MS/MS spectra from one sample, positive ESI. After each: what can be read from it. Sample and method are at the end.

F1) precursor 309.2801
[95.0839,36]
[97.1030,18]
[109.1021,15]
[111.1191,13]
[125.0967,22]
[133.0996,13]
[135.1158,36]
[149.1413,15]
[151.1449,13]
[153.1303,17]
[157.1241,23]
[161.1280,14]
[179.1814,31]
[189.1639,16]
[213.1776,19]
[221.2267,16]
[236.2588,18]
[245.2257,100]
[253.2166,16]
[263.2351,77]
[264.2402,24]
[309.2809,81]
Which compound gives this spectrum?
Mass differences fit C4H8 to 253.2166. Small ions: 125.0967 C8H13O+. It comes off at 11.4 min.

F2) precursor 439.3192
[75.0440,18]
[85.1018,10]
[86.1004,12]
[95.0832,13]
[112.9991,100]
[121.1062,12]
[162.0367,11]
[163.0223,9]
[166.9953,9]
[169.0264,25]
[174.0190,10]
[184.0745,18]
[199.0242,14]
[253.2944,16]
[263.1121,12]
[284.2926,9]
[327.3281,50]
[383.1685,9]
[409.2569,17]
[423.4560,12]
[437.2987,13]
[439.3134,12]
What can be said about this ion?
Ion formula probably C22H48O6P+. It comes off at 11.5 min.

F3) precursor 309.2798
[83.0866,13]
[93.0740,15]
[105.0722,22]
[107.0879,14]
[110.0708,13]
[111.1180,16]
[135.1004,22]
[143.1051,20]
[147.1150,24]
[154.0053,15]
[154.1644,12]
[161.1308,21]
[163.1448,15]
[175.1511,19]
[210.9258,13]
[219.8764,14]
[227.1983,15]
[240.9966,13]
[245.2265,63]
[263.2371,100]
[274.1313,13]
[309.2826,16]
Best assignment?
Likely the lipid FA 18:2 ethyl ester (C20H36O2, [M+H]+). Much of the strong signal is not assigned to this ion. It comes off at 11.4 min.

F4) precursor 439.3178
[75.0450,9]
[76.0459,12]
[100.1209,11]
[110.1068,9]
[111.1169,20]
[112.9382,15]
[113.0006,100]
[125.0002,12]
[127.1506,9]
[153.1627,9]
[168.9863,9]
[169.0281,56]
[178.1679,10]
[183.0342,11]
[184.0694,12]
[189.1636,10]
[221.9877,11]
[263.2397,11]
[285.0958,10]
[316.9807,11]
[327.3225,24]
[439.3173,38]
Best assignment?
Ion formula probably C22H48O6P+. This scan alone may not settle the call. It comes off at 11.3 min.

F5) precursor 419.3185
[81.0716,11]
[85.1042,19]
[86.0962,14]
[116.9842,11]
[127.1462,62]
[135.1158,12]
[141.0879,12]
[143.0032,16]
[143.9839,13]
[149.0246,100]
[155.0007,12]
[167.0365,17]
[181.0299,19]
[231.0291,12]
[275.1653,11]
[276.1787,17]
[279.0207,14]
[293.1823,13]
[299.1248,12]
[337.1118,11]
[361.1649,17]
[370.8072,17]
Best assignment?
Small ions: 86.0962 C5H12N+. It comes off at 12.0 min.

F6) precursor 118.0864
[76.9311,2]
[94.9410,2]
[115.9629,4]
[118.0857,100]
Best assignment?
Ion formula probably C5H12NO2+. It comes off at 11.5 min.

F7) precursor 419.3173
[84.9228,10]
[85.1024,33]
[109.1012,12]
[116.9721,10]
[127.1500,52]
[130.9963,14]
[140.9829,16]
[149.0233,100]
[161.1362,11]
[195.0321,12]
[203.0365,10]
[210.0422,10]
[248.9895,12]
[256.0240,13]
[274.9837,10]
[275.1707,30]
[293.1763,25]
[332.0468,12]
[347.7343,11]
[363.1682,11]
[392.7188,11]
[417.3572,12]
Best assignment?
Ion formula probably C26H43O4+. Much of the strong signal is not assigned to this ion. It comes off at 12.0 min.

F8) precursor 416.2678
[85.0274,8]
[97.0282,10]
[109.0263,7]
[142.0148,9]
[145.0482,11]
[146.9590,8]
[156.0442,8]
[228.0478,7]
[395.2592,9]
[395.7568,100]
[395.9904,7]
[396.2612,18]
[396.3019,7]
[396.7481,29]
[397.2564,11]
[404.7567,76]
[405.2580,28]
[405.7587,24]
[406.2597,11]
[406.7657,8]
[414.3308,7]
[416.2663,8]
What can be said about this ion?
Mass differences fit HF to 396.2612. Small ions: 97.0282 C5H5O2+. It comes off at 11.6 min.

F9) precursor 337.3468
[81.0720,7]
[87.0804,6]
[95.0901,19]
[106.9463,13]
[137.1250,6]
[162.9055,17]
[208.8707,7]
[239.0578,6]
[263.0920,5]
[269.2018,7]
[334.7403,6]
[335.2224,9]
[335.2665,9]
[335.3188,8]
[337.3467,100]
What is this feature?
Ion formula probably C23H45O+. This scan alone may not settle the call. It comes off at 11.8 min.

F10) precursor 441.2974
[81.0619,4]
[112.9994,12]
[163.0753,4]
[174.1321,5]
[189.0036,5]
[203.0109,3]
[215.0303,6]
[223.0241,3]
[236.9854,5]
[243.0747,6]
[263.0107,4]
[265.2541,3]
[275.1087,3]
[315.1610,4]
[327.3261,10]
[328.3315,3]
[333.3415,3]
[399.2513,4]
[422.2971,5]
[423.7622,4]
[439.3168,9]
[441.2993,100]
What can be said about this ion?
Ion formula probably C26H42NaO4+. Another ion of the same compound would help confirm this. It comes off at 12.0 min.

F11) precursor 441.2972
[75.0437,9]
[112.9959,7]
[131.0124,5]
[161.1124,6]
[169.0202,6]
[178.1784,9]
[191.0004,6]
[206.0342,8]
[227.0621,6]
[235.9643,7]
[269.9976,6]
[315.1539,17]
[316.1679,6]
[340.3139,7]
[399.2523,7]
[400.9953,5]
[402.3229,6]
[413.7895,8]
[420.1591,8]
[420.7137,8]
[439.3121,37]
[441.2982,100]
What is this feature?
Ion formula probably C26H42NaO4+. Another ion of the same compound would help confirm this. It comes off at 11.9 min.

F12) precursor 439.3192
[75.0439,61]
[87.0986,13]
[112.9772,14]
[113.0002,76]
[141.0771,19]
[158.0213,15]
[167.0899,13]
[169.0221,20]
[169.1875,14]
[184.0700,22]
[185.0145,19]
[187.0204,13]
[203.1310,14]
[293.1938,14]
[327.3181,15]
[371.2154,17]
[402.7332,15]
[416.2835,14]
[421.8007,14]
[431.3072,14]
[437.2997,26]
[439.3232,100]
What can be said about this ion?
Small ions: 141.0771 C5H9N4O+, 75.0439 C3H7O2+. It comes off at 11.2 min.

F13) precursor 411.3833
[85.1013,14] (C6H13+)
[109.1021,100] (C8H13+)
[110.1051,12]
[112.9975,10]
[127.1116,51] (C8H15O+)
[129.1170,8]
[159.9765,12]
[169.0302,8]
[189.0070,11]
[220.9357,10]
[261.8147,11]
[299.0163,13]
[299.2788,10]
[326.7988,8]
[337.2040,30]
[361.2051,9]
[365.0327,9]
[370.2526,9]
[386.7321,8]
[393.3911,13]
[407.1716,12]
[409.2599,9]
What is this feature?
Composition C26H51O3+; not identified further. This scan alone may not settle the call. Confidence 0.95. It comes off at 11.4 min.

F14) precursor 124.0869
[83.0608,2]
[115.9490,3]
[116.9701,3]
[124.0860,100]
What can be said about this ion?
Ion formula probably C6H10N3+. It comes off at 11.7 min.

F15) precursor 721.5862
[184.0737,100] (C5H15NO4P+)
[185.0752,6]
[577.5200,33]
[578.5268,10] (C33H73NO4P+)
[718.5381,13]
[719.5421,8]
[721.5872,33] (C39H82N2O7P+ (precursor))
Best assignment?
Ion C39H82N2O7P+, likely [M+H]+ of C39H81N2O7P; structure open. This scan alone may not settle the call. Confidence 0.79. It comes off at 12.0 min.

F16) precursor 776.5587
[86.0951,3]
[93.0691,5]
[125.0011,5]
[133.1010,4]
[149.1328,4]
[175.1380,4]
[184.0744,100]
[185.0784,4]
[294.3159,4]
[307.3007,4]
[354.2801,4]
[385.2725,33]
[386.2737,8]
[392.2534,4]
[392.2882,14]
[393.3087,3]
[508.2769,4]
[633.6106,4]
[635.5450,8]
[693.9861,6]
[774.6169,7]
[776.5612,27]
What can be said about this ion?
Composition C45H79NO7P+; not identified further. This scan alone may not settle the call. It comes off at 11.9 min.

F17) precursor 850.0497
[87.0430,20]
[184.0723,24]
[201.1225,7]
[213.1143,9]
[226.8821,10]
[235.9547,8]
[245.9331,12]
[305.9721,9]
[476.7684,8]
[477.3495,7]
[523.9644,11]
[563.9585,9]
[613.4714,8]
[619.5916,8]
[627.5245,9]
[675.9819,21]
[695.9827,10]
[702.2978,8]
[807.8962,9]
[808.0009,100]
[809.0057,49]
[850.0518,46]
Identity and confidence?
Mass differences fit C3H6 to 808.0009. It comes off at 11.9 min.

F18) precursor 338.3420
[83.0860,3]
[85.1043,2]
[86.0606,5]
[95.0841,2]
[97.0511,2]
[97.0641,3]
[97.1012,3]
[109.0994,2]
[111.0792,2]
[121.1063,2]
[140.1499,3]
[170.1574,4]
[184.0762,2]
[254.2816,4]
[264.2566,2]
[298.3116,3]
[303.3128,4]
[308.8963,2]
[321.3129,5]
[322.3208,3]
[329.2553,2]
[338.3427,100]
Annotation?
Small ions: 97.1012 C7H13+, 97.0511 C3H5N4+, 86.0606 C4H8NO+, 83.0860 C6H11+. It comes off at 11.3 min.

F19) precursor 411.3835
[109.1005,100] (C8H13+)
[110.0925,6]
[127.1110,39] (C8H15O+)
[128.1165,6]
[169.0247,7]
[184.0577,4]
[189.0142,4]
[221.1155,6]
[269.2428,5]
[283.9391,6]
[286.8391,6]
[319.1975,4]
[337.2117,8]
[338.2068,6]
[346.8279,5]
[355.3933,4] (C24H51O+ loss of C2O2)
[362.7728,6]
[362.8487,4]
[391.2215,4]
[393.3738,20] (C26H49O2+ loss of H2O)
[397.2623,7]
[411.3866,23] (C26H51O3+ (precursor))
What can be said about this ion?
Ion C26H51O3+, likely [M+H]+ of C26H50O3; structure open. Confidence 0.72. It comes off at 11.3 min.

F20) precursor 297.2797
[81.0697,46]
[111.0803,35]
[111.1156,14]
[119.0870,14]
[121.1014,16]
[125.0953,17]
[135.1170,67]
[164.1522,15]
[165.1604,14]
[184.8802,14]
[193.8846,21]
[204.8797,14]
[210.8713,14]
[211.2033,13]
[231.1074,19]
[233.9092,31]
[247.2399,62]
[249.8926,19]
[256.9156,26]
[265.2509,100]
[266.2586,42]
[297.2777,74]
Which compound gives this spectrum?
Ion formula probably C19H37O2+. It comes off at 11.7 min.

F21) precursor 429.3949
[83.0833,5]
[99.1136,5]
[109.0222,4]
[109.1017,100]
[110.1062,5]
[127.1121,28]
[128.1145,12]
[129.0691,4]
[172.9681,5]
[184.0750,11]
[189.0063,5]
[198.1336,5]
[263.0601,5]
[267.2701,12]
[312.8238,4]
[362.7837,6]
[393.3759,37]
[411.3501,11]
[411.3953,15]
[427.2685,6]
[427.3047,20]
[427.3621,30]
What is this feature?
Ion formula probably C26H53O4+. It comes off at 11.3 min.

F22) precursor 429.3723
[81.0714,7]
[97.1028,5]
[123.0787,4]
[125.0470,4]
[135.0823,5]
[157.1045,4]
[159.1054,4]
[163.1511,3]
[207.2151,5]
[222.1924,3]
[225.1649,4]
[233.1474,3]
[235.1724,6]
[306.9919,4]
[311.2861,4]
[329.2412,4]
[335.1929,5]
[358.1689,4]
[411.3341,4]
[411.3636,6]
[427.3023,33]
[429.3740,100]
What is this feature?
Ion formula probably C29H49O2+. This scan alone may not settle the call. It comes off at 11.5 min.

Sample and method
Organism: Mus musculus
Instrument: maXis
Study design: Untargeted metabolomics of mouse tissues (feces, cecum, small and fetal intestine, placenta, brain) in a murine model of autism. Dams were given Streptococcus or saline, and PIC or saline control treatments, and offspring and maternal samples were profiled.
Sample metadata: material: small intestine; treatment: Streptococcus with saline
Data set: CalTech murine model autism study
